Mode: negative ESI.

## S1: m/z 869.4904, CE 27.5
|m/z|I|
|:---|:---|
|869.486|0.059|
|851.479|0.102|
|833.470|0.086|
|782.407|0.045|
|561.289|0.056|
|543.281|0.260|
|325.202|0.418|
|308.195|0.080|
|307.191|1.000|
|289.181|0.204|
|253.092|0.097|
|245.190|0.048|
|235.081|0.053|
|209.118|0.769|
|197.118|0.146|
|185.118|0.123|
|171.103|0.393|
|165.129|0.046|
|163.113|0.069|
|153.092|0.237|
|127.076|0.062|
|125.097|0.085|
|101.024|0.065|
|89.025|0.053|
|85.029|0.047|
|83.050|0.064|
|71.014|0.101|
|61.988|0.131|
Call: Best ion formula, uncertain: C45H73O16-. (p = 0.90).
Assigned peaks: m/z 71.014 C3H3O2- | m/z 83.050 C5H7O- | m/z 85.029 C4H5O2- | m/z 89.025 C3H5O3- | m/z 101.024 C4H5O3- | m/z 125.097 C8H13O- | m/z 127.076 C7H11O2- | m/z 153.092 C9H13O2- | m/z 163.113 C11H15O- | m/z 165.129 C11H17O- | m/z 171.103 C9H15O3- | m/z 185.118 C10H17O3- | m/z 197.118 C11H17O3- | m/z 209.118 C12H17O3- | m/z 289.181 C18H25O3- | m/z 307.191 C18H27O4- | m/z 325.202 C18H29O5- | m/z 543.281 C27H43O11- | m/z 833.470 C45H69O14- | m/z 851.479 C45H71O15- | m/z 869.486 C45H73O16- (precursor)

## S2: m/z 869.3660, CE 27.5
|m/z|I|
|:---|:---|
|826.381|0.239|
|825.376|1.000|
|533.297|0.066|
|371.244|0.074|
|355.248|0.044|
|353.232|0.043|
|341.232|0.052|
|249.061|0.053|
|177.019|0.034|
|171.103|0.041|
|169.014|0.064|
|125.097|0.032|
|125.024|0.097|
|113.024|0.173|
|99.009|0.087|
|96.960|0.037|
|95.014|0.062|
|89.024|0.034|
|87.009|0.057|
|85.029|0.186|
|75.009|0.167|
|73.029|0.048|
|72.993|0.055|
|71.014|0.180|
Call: Best ion formula, uncertain: C38H61O22-. (p = 0.57).
Assigned peaks: m/z 71.014 C3H3O2- | m/z 72.993 C2HO3- | m/z 73.029 C3H5O2- | m/z 75.009 C2H3O3- | m/z 85.029 C4H5O2- | m/z 87.009 C3H3O3- | m/z 95.014 C5H3O2- | m/z 99.009 C4H3O3- | m/z 113.024 C5H5O3- | m/z 125.024 C6H5O3- | m/z 169.014 C7H5O5- | m/z 171.103 C9H15O3- | m/z 249.061 C9H13O8- | m/z 371.244 C20H35O6- | m/z 533.297 C26H45O11- | m/z 825.376 C37H61O20-

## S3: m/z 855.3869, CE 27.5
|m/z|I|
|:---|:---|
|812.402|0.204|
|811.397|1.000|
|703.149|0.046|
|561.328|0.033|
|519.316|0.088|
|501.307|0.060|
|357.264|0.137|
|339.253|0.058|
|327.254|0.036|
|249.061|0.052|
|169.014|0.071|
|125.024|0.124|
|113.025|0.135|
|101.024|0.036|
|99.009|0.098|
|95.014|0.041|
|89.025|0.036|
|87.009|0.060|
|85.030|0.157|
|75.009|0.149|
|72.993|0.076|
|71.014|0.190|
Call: Neutral losses: CO2 to 811.397. Fragments with one fitting formula: 125.024 C6H5O3-, 113.025 C5H5O3-, 99.009 C4H3O3-, 87.009 C3H3O3-, 85.030 C4H5O2-, 75.009 C2H3O3-, 72.993 C2HO3-, 71.014 C3H3O2-. No confident formula. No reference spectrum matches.

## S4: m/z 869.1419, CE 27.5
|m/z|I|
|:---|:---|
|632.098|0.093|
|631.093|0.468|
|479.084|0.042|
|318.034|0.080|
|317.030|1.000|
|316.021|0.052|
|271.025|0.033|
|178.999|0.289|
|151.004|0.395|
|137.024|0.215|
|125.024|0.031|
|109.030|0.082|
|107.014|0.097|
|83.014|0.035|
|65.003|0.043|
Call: Best ion formula, uncertain: C39H33O23-. (p = 0.85).
Assigned peaks: m/z 65.003 C4HO- | m/z 109.030 C6H5O2- | m/z 137.024 C7H5O3- | m/z 317.030 C15H9O8- | m/z 479.084 C21H19O13- | m/z 631.093 C28H23O17-

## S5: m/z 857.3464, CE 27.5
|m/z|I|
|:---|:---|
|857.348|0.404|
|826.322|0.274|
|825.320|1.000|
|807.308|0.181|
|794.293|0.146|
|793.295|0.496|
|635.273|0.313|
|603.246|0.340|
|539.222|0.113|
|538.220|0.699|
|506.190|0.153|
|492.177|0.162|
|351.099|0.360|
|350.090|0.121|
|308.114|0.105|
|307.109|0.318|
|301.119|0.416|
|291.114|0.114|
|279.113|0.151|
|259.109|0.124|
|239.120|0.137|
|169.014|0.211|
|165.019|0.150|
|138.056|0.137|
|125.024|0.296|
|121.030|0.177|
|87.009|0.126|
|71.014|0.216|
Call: Neutral losses: CH4O to 825.320. Fragments with one fitting formula: 138.056 C7H8NO2-, 125.024 C6H5O3-, 87.009 C3H3O3-, 71.014 C3H3O2-. No confident formula. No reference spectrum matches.

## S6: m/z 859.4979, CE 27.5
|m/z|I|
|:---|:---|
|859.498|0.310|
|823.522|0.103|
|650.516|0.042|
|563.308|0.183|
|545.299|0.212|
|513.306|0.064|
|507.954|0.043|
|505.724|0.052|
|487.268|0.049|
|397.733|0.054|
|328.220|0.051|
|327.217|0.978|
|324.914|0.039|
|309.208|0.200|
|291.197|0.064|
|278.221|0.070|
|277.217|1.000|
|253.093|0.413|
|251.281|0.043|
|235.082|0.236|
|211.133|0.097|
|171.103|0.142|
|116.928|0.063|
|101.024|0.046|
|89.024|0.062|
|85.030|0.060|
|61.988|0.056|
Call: Neutral losses: HCl to 823.522. Fragments with one fitting formula: 171.103 C9H15O3-, 89.024 C3H5O3-, 85.030 C4H5O2-. No confident formula. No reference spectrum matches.

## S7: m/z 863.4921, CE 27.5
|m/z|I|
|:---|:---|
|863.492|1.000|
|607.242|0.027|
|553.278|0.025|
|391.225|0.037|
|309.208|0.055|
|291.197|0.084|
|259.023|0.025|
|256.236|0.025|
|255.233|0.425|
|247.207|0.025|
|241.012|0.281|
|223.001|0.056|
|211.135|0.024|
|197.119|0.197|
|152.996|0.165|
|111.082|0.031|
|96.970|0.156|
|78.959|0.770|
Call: Tentatively the lipid PI 34:3;O2 (C43H77O15P, [M-H]-). (p = 0.81).
Assigned peaks: m/z 78.959 O3P- | m/z 96.970 H2O4P- | m/z 111.082 C7H11O- | m/z 152.996 C3H6O5P- | m/z 197.119 C11H17O3- | m/z 241.012 C6H10O8P- | m/z 255.233 C16H31O2- | m/z 291.197 C18H27O3- | m/z 309.208 C18H29O4- | m/z 391.225 C19H36O6P- | m/z 863.492 C43H76O15P- (precursor)

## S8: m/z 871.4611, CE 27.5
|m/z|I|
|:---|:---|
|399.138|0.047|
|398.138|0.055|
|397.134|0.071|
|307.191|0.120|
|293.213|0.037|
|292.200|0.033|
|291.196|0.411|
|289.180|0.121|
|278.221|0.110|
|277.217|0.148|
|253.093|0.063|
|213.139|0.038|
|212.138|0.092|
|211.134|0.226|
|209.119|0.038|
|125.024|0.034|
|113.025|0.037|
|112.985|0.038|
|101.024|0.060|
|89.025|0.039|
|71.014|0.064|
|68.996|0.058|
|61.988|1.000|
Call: Fragments with one fitting formula: 101.024 C4H5O3-, 71.014 C3H3O2-. No confident formula. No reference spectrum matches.

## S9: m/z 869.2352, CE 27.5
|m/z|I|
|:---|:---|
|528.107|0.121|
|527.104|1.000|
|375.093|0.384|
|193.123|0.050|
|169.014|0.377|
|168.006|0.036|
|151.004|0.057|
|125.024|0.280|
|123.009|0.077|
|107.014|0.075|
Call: Best ion formula, uncertain: C38H45O23-. (p = 0.61).
Assigned peaks: m/z 125.024 C6H5O3- | m/z 169.014 C7H5O5- | m/z 193.123 C12H17O2- | m/z 375.093 C15H19O11- | m/z 527.104 C22H23O15-

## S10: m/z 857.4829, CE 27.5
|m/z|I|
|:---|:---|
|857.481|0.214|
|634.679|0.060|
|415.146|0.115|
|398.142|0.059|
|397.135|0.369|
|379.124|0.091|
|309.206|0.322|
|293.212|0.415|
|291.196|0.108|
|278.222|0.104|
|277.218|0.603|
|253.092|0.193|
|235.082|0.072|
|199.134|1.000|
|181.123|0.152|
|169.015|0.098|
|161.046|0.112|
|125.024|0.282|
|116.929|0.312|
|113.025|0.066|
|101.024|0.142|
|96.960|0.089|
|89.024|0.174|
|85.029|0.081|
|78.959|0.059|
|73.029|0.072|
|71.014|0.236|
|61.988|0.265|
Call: Fragments with one fitting formula: 161.046 C6H9O5-, 125.024 C6H5O3-, 113.025 C5H5O3-, 101.024 C4H5O3-, 89.024 C3H5O3-, 85.029 C4H5O2-, 73.029 C3H5O2-, 71.014 C3H3O2-. Commonly read as 89.024 (lactate), though other structures fit. No confident formula. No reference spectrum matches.

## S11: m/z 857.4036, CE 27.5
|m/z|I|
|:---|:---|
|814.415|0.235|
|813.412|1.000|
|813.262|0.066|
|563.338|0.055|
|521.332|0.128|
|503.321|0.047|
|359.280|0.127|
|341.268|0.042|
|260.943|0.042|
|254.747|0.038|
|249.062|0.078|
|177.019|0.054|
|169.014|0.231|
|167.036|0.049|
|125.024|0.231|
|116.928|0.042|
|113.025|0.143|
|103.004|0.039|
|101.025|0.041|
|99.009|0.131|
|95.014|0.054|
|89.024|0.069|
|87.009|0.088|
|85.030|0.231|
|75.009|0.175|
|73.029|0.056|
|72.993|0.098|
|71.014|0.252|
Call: Fragments with one fitting formula: 125.024 C6H5O3-, 113.025 C5H5O3-, 99.009 C4H3O3-, 95.014 C5H3O2-, 89.024 C3H5O3-, 87.009 C3H3O3-, 85.030 C4H5O2-, 75.009 C2H3O3-, 73.029 C3H5O2-, 72.993 C2HO3-, 71.014 C3H3O2-. No confident formula. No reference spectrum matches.

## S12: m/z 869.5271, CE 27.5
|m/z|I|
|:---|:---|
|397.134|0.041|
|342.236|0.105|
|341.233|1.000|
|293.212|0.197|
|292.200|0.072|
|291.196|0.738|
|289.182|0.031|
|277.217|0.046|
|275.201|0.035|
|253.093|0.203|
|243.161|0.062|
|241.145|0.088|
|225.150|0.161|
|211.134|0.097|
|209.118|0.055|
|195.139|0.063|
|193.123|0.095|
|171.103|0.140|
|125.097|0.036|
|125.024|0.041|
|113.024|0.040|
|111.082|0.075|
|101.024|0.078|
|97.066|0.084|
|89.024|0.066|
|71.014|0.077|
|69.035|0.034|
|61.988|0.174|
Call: Fragments with one fitting formula: 171.103 C9H15O3-, 111.082 C7H11O-, 101.024 C4H5O3-, 97.066 C6H9O-, 89.024 C3H5O3-, 71.014 C3H3O2-. No confident formula. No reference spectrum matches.

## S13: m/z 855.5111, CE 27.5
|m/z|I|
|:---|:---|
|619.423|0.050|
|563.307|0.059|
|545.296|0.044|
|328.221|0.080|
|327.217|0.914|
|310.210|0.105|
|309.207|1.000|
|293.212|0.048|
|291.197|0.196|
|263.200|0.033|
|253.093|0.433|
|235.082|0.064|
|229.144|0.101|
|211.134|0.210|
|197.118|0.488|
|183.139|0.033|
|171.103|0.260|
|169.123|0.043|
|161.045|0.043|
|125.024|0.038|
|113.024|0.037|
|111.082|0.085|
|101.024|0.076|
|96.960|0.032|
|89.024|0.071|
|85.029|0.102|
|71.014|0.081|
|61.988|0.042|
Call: Fragments with one fitting formula: 171.103 C9H15O3-, 111.082 C7H11O-, 101.024 C4H5O3-, 89.024 C3H5O3-, 85.029 C4H5O2-, 71.014 C3H3O2-. No confident formula. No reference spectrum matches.

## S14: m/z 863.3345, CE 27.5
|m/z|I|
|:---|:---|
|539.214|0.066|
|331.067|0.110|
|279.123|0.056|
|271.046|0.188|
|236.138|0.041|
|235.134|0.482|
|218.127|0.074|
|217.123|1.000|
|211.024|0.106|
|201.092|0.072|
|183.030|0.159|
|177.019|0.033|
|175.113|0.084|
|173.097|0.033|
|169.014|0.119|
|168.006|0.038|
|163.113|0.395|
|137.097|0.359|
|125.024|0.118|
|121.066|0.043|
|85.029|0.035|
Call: Fragments with one fitting formula: 163.113 C11H15O-, 137.097 C9H13O-, 125.024 C6H5O3-. No confident formula. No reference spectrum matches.

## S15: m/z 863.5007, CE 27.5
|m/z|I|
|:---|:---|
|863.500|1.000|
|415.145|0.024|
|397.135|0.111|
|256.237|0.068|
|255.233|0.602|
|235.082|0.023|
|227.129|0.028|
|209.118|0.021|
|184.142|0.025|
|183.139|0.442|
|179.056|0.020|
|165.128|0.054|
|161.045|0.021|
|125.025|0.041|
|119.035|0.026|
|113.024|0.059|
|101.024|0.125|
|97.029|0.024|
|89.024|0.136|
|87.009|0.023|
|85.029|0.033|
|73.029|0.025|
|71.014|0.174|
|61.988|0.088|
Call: Best ion formula, uncertain: C43H75O17-. (p = 0.81).
Assigned peaks: m/z 71.014 C3H3O2- | m/z 73.029 C3H5O2- | m/z 85.029 C4H5O2- | m/z 89.024 C3H5O3- | m/z 101.024 C4H5O3- | m/z 113.024 C5H5O3- | m/z 119.035 C4H7O4- | m/z 125.025 C6H5O3- | m/z 165.128 C11H17O- | m/z 183.139 C11H19O2- | m/z 227.129 C12H19O4- | m/z 255.233 C16H31O2- | m/z 397.135 C15H25O12- | m/z 863.500 C43H75O17- (precursor)

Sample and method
Species named by the depositors: Calliandra haematocephala
Acquired on: Q Exactive
Data set: Reference metabolome of Calliandra haematocephala, several tissues, redundant spectra removed
